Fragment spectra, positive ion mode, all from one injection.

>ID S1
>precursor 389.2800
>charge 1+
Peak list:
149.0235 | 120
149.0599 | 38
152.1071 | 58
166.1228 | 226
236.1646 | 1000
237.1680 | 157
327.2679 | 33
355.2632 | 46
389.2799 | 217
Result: Low-mass fragments fit 166.1228 C10H16NO+, 152.1071 C9H14NO+. Formula candidates: C23H37N2O3+, score 0.40. Observed at 272 s.

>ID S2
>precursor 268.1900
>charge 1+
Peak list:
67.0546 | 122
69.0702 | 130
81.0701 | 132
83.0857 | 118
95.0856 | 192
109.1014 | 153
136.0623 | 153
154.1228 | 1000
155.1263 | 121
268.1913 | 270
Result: Ion formula probably C15H26NO3+. Observed at 293 s.

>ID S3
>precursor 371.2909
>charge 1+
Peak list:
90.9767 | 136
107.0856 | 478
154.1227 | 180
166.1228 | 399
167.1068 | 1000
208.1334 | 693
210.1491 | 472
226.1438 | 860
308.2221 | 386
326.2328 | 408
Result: Losses from the precursor: C2H7N to 326.2328. Low-mass fragments fit 166.1228 C10H16NO+, 154.1227 C9H16NO+, 107.0856 C8H11+. Formula candidates: C20H39N2O4+, score 0.47. Observed at 263 s.

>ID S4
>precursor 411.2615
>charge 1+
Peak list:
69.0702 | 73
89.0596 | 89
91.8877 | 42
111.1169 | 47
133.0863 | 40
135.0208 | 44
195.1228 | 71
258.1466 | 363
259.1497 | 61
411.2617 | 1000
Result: Low-mass fragments fit 111.1169 C8H15+, 89.0596 C4H9O2+, 69.0702 C5H9+. Possible markers: 89.0596 (polyethylene glycol unit). Observed at 273 s.

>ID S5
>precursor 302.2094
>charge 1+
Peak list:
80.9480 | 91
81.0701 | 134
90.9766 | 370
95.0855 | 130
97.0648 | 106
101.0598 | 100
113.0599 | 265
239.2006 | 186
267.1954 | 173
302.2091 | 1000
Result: The ion is C17H29NNaO2+. Another ion of the same compound would help confirm this. Observed at 314 s.
